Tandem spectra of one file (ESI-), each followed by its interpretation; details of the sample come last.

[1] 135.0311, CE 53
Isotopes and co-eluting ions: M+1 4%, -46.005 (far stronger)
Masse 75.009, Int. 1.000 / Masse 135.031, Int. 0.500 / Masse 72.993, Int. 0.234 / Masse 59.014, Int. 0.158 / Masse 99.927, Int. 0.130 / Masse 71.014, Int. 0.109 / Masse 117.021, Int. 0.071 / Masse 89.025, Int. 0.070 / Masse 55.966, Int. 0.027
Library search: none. No confident formula. Observed at 584 s.

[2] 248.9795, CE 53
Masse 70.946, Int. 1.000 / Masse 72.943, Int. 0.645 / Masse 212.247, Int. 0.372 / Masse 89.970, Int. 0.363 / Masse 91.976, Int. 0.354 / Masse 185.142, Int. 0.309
Likely inorganic or metal-containing ion. Confidence 0.80. Observed at 588 s.

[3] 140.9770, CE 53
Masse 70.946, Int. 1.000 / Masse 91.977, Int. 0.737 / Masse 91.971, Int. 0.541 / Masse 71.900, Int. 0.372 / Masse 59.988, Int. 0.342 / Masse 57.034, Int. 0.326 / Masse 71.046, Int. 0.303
Likely inorganic or metal-containing ion. Confidence 0.80. Observed at 575 s.

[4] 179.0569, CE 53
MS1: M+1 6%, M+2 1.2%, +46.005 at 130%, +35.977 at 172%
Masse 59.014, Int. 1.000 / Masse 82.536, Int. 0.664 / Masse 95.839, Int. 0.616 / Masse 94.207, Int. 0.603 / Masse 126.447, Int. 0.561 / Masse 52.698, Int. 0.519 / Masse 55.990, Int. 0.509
Ion formula C7H7N4O2-; adduct and structure open. This scan alone may not settle the call. Much of the strong signal is not assigned to this ion. Observed at 595 s.

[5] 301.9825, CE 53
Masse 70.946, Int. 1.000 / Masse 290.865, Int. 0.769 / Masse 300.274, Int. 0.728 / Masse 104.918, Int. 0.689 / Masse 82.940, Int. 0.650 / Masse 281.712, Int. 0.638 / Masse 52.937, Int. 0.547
Likely inorganic or metal-containing ion. Confidence 0.65. Observed at 588 s.

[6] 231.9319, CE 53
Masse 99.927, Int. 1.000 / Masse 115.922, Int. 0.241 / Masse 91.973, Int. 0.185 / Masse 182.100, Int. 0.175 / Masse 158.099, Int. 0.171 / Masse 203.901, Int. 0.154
Likely inorganic or metal-containing ion. Confidence 0.65. Observed at 591 s.

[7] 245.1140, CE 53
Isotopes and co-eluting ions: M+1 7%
Masse 130.089, Int. 1.000 = C6H12NO2- / Masse 227.105, Int. 0.437 = C10H15N2O4- (loss of H2O) / Masse 113.037, Int. 0.170 / Masse 109.018, Int. 0.114 / Masse 91.973, Int. 0.105 / Masse 245.114, Int. 0.087 = precursor / Masse 108.857, Int. 0.082
Tentatively aspartylleucine, CC(C)CC(NC(=O)C(N)CC(=O)O)C(=O)O or a related isomer (C10H18N2O5, [M-H]-). Class: Carboxylic acids and derivatives. Confidence 0.50. Observed at 592 s.
Possible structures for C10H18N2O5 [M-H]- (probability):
- aspartylleucine, CC(C)CC(NC(=O)C(N)CC(=O)O)C(=O)O (12%)
- Asp-Ile, CCC(C)C(NC(=O)C(N)CC(=O)O)C(=O)O (10%)
- none of these (78%)

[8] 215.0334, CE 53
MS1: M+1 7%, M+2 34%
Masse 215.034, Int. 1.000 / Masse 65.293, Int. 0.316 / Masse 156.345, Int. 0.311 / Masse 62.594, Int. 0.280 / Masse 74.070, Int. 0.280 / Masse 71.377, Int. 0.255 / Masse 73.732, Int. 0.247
Tentative composition C7H8ClN4O2-. Another ion of the same compound would help confirm this. Much of the strong signal is not assigned to this ion. Observed at 587 s.

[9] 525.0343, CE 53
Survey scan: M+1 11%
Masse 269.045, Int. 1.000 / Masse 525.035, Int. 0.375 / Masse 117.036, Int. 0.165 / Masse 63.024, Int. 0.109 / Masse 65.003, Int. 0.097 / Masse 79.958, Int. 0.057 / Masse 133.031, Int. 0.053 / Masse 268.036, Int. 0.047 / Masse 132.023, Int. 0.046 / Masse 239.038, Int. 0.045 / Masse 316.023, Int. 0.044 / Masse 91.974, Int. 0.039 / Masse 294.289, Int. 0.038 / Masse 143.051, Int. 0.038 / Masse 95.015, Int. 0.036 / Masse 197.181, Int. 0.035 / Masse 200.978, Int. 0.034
Tentative composition C21H17O14S-. Observed at 575 s.

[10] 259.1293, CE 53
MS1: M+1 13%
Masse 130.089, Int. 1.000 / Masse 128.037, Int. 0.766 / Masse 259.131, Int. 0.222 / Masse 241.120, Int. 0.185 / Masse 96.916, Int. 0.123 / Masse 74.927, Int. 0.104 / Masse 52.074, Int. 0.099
Ion formula C11H19N2O5-; adduct and structure open. This scan alone may not settle the call. Observed at 575 s.

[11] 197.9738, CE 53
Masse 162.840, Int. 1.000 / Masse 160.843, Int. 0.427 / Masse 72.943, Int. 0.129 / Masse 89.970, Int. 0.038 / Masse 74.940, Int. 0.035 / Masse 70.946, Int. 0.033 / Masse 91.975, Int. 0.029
Likely inorganic or metal-containing ion. Confidence 0.80. The spectrum may be mixed. Observed at 585 s.

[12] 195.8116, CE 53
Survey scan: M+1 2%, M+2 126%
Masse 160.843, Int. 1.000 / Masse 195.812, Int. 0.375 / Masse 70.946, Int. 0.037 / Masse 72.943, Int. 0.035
Likely inorganic or metal-containing ion. Confidence 0.80. Observed at 578 s.

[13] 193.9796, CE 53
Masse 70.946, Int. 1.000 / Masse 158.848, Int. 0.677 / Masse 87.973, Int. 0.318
Likely inorganic or metal-containing ion. Confidence 0.80. Observed at 578 s.

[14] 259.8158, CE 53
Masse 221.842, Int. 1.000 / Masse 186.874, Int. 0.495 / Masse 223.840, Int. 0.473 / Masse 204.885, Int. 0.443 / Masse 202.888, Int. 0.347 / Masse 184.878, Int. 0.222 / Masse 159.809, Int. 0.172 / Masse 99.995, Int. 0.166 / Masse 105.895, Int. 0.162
Likely inorganic or metal-containing ion. Confidence 0.80. Observed at 591 s.

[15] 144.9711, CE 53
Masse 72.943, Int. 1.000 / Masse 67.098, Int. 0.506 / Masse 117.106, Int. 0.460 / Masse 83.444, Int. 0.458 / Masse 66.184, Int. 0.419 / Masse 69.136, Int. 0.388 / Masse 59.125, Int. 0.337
Likely inorganic or metal-containing ion. This scan alone may not settle the call. Confidence 0.78. Observed at 588 s.

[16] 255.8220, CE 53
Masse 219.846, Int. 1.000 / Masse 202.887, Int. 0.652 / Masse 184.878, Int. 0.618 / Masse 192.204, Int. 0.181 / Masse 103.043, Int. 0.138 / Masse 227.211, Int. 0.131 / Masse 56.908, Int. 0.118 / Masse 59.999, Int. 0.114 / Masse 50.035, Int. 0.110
Likely inorganic or metal-containing ion. Confidence 0.80. Observed at 585 s.

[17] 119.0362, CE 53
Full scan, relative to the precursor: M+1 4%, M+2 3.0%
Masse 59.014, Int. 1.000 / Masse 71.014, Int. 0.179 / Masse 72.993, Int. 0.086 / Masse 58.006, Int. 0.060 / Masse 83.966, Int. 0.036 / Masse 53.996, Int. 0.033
Tentative composition C5H3N4-. Another ion of the same compound would help confirm this. Much of the strong signal is not assigned to this ion. Observed at 594 s.

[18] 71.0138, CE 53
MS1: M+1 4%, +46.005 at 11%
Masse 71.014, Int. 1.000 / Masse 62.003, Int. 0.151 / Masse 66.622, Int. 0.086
Ion formula C3H3O2-; adduct and structure open. Possibly formed in the source. Observed at 591 s.

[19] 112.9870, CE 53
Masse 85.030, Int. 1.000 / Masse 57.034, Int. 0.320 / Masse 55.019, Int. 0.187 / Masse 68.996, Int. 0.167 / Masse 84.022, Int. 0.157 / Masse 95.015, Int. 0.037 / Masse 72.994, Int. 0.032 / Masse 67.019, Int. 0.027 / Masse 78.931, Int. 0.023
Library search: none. No confident formula. The spectrum may be mixed. Observed at 595 s.

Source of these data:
Source: Rattus norvegicus
Acquired on: Thermo Q Exactive Orbitrap
Study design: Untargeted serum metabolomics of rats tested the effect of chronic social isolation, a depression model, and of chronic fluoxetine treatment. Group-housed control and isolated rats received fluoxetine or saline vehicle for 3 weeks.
Time: 3 weeks treatment
Health: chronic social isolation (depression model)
Material: serum
Treatment: vehicle (saline)
This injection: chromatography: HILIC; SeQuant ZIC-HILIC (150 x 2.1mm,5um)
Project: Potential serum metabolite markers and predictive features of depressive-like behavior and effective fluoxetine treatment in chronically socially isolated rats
